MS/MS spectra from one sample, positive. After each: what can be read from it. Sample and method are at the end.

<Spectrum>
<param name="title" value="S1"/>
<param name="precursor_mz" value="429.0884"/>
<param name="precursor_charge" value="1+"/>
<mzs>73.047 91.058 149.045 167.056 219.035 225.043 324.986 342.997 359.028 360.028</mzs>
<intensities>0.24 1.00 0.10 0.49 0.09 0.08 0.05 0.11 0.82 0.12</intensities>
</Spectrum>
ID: Reads as siloxane background ion. Estimated probability 0.95. Eluted at 0.1 min.

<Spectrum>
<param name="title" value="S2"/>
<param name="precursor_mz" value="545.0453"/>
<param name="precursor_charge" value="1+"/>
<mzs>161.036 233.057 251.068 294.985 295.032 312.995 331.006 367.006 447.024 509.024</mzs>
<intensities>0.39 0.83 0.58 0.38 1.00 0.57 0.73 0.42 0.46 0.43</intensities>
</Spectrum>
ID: Mass differences fit 2 H2O to 509.024. Eluted at 3.4 min.

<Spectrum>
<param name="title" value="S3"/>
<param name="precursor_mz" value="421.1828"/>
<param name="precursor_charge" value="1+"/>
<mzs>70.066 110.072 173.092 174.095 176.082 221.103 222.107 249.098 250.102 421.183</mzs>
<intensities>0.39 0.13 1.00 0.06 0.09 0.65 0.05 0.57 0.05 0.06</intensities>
<label>"C4H8N+" "C5H8N3+" "C7H13N2O3+" "" "C9H10N3O+" "C10H13N4O2+" "" "C11H13N4O3+" "" "precursor"</label>
</Spectrum>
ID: Tentatively O=C(O)CNC(=O)C1CCCN1C(=O)C(Cc1cnc[nH]1)NC(=O)C1CCC(=O)N1 or a related isomer (C18H24N6O6, [M+H]+). Estimated probability 0.59. Eluted at 2.0 min.
Possible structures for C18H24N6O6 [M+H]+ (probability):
  O=C(O)CNC(=O)C1CCCN1C(=O)C(Cc1cnc[nH]1)NC(=O)C1CCC(=O)N1 0.59
  other 0.41

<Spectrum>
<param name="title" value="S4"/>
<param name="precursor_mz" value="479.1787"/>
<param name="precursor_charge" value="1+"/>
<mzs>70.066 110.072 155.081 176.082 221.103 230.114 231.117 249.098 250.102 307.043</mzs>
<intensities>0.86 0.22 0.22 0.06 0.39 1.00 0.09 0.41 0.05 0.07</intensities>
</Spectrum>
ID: Fragments with one fitting formula: 155.081 C7H11N2O2+, 110.072 C5H8N3+. Commonly read as 110.072 (histidine immonium), though other structures fit. Eluted at 1.8 min.

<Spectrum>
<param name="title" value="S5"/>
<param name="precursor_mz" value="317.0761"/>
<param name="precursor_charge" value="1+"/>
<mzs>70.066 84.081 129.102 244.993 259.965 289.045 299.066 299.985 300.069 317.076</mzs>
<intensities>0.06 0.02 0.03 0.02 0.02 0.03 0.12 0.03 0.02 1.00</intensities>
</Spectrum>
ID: Mass differences fit H2O to 299.066, C2H4 to 289.045. Eluted at 4.1 min.

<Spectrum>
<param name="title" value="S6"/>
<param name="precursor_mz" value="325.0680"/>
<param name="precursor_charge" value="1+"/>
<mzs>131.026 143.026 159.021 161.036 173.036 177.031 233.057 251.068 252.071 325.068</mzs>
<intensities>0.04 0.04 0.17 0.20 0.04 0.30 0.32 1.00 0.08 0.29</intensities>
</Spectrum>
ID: Mass differences fit C2H2O3 to 251.068. Tentative formulas, best first: C11H18O9P+ 0.78; C13H18KO7+ 0.19. If C11H18O9P+: peaks explained: 251.068 C9H16O6P+, 233.057 C9H14O5P+, 177.031 C6H10O4P+, 161.036 C6H10O3P+, 159.021 C6H8O3P+. Eluted at 1.5 min.

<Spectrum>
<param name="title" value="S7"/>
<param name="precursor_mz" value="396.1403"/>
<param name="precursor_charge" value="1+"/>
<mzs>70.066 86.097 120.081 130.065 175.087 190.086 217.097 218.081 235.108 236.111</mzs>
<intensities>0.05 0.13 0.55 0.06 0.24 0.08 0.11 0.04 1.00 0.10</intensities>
<label>"C4H8N+" "C5H12N+" "C8H10N+" "C9H8N+" "C10H11N2O+" "C11H12NO2+" "C12H13N2O2+" "C12H12NO3+" "C12H15N2O3+" ""</label>
</Spectrum>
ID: Tentatively Asp-Phe-Asp, NC(CC(=O)O)C(=O)NC(Cc1ccccc1)C(=O)NC(CC(=O)O)C(=O)O or a related isomer (C17H21N3O8, [M+H]+). Estimated probability 0.70. Eluted at 4.2 min.
Possible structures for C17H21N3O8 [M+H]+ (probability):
  Asp-Phe-Asp, NC(CC(=O)O)C(=O)NC(Cc1ccccc1)C(=O)NC(CC(=O)O)C(=O)O 0.70
  Phe-Asp-Asp, NC(Cc1ccccc1)C(=O)NC(CC(=O)O)C(=O)NC(CC(=O)O)C(=O)O 0.04
  other 0.26

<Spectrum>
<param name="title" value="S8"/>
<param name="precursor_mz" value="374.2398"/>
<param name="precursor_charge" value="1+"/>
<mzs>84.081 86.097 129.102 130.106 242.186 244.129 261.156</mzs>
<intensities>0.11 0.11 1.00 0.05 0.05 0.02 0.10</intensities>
<label>"C5H10N+" "C5H12N+" "" "" "C12H24N3O2+" "" "C10H21N4O4+"</label>
</Spectrum>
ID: Tentatively Asn-Lys-Leu, CC(C)CC(NC(=O)C(CCCCN)NC(=O)C(N)CC(N)=O)C(=O)O or a related isomer (C16H31N5O5, [M+H]+). Estimated probability 0.52. Eluted at 3.4 min.

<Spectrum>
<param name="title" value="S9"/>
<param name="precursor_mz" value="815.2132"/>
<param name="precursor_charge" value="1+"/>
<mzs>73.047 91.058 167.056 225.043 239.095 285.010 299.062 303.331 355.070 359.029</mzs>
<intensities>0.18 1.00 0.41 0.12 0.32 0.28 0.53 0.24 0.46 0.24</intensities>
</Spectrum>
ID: Reads as siloxane background ion. Estimated probability 0.95. Eluted at 0.3 min.

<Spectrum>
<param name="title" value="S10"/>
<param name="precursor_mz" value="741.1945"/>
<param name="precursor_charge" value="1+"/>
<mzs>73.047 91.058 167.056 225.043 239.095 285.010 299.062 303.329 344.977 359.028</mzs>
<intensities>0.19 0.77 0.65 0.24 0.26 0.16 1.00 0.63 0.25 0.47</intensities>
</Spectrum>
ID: Reads as siloxane background ion. Estimated probability 0.95. Eluted at 0.1 min.

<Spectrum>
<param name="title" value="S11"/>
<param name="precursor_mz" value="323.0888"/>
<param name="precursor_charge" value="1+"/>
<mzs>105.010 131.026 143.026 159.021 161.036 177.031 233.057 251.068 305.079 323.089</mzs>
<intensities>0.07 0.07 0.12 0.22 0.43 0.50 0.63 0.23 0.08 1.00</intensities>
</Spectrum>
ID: Reads as metal adduct ion. Estimated probability 0.57. Eluted at 2.3 min.

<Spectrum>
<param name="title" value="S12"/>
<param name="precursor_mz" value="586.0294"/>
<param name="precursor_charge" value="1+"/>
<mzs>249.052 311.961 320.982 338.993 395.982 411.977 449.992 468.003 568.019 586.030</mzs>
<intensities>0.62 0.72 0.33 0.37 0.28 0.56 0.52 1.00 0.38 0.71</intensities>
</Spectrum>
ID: Mass differences fit H2O to 568.019. Tentative formulas, best first: C27H18Cl2NO10+ 0.16. Eluted at 1.7 min.

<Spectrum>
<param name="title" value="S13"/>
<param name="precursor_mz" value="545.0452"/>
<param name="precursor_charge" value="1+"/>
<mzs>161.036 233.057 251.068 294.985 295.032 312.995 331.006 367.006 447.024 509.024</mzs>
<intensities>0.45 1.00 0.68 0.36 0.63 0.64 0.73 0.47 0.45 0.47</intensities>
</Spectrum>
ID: Mass differences fit 2 H2O to 509.024. Eluted at 2.8 min.

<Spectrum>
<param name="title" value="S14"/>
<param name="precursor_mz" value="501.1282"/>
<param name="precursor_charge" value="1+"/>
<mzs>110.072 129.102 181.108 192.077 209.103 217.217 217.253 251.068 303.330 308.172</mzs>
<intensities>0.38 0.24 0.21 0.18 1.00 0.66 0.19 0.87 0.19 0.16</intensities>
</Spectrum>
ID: Possibly a dimer of the ion at 251.068. Fragments with one fitting formula: 110.072 C5H8N3+. Commonly read as 110.072 (histidine immonium), though other structures fit. Eluted at 1.6 min.

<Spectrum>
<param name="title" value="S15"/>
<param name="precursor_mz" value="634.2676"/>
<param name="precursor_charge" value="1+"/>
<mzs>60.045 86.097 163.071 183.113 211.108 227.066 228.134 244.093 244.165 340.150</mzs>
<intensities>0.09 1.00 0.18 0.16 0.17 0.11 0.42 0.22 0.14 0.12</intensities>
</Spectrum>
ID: Fragments with one fitting formula: 86.097 C5H12N+. Commonly read as 86.097 (leucine or isoleucine immonium), though other structures fit. Eluted at 2.4 min.

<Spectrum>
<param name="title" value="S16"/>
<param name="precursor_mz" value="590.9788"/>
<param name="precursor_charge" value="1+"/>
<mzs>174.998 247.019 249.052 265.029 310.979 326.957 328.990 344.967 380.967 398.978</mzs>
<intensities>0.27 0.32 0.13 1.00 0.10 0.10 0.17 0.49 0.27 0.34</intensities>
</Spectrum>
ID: Unassigned. Eluted at 4.4 min.

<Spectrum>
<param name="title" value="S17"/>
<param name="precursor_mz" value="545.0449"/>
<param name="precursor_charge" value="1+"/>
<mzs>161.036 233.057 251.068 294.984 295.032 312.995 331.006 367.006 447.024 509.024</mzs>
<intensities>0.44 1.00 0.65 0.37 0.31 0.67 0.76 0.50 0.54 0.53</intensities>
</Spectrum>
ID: Mass differences fit 2 H2O to 509.024. Eluted at 2.1 min.

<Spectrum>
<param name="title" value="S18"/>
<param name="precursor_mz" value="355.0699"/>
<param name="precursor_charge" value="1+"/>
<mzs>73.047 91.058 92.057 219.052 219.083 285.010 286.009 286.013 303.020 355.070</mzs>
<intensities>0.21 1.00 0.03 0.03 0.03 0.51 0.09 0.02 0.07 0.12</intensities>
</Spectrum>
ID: Reads as siloxane background ion. Estimated probability 0.95. Eluted at 0.6 min.

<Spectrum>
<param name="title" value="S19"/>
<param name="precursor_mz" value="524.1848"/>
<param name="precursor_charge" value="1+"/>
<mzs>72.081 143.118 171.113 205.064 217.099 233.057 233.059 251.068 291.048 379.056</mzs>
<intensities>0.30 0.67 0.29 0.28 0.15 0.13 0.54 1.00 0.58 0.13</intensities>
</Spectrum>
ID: Fragments with one fitting formula: 171.113 C8H15N2O2+, 143.118 C7H15N2O+. Eluted at 5.2 min.

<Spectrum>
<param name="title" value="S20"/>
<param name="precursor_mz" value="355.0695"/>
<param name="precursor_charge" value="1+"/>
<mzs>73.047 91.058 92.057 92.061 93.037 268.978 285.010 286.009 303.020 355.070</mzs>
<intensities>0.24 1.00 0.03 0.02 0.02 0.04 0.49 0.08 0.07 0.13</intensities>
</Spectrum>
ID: Reads as siloxane background ion. Estimated probability 0.95. Eluted at 0.0 min.

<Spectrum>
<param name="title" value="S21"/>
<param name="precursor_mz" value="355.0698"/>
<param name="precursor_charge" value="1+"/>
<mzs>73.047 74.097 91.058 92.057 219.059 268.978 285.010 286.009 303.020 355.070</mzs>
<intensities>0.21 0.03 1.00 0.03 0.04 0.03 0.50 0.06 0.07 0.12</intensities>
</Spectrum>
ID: Reads as siloxane background ion. Estimated probability 0.95. Eluted at 1.1 min.

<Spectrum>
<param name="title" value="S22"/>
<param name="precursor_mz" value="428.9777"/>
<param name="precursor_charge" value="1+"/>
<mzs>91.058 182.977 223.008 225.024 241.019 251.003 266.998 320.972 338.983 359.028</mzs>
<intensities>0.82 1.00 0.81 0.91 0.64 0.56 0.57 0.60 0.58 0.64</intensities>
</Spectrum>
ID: Not annotated. Eluted at 2.0 min.

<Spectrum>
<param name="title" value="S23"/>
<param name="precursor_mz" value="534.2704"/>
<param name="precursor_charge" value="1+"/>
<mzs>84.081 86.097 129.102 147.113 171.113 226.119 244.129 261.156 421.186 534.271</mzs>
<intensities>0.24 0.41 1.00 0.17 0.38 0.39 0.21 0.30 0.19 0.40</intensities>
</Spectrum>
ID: Tentative composition C28H40NO9+. This spectrum alone may not be enough to confirm it. Eluted at 2.3 min.

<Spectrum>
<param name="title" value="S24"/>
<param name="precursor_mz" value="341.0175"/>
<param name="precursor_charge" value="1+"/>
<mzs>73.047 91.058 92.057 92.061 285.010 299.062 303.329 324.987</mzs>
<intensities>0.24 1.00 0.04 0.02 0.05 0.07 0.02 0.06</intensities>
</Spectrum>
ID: Tentative formulas, best first: C14H14ClN2O2S2+ 0.23. Eluted at 0.2 min.

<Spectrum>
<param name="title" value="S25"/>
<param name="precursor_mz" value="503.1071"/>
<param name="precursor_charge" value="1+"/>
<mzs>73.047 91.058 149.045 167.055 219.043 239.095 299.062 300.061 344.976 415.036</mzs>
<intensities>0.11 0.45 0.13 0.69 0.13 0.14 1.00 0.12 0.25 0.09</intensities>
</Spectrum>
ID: Reads as siloxane background ion. Estimated probability 0.95. Eluted at 0.1 min.

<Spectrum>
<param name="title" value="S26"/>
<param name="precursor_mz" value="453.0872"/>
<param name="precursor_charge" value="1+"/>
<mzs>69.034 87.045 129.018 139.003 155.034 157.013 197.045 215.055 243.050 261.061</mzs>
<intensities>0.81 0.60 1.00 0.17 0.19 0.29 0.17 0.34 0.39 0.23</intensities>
<label>"C4H5O+" "C4H7O2+" "C5H5O4+" "" "C7H7O4+" "C6H5O5+" "C9H9O5+" "C9H11O6+" "C10H11O7+" "C10H13O8+"</label>
</Spectrum>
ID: Likely formula C16H20O15 ([M+H]+, ion C16H21O15+). Estimated probability 0.81. Eluted at 2.3 min.

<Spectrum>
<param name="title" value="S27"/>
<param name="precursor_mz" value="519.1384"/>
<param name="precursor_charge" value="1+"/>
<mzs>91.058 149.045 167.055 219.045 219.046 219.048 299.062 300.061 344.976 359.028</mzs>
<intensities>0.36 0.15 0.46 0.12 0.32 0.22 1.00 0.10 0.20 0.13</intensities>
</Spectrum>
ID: Reads as siloxane background ion. Estimated probability 0.95. Eluted at 0.2 min.

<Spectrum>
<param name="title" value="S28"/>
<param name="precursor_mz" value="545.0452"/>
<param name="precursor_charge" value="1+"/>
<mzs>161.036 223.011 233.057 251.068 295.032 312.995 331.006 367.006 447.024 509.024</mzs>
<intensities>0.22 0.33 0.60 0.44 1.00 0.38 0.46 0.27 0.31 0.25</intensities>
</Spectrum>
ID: Mass differences fit 2 H2O to 509.024. Eluted at 4.0 min.

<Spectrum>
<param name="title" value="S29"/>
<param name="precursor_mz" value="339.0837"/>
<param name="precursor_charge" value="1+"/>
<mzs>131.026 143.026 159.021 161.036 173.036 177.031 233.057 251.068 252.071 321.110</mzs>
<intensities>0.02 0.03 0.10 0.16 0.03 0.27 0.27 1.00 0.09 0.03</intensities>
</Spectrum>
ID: Mass differences fit C6H10O5 to 177.031, C6H12O6 to 159.021. Tentative formulas, best first: C12H20O9P+ 0.84. If C12H20O9P+: main product ions: 251.068 C9H16O6P+, 233.057 C9H14O5P+, 177.031 C6H10O4P+, 161.036 C6H10O3P+, 159.021 C6H8O3P+. Eluted at 1.5 min.

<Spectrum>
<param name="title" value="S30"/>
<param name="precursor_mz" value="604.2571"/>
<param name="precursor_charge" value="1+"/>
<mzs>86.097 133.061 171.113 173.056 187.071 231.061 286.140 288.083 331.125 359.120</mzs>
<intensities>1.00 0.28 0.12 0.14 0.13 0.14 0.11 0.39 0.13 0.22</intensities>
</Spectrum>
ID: Fragments with one fitting formula: 173.056 C6H9N2O4+, 171.113 C8H15N2O2+, 86.097 C5H12N+. Commonly read as 86.097 (leucine or isoleucine immonium), though other structures fit. Eluted at 2.4 min.

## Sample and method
Sample origin: Vipera
Acquired on: Q Exactive HF
Preparation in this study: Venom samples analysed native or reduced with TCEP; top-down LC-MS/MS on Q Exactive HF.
Run details: treatment: reduced with TCEP; material: venom
Title: Top-down venomics of 12 turkish viper species
Repository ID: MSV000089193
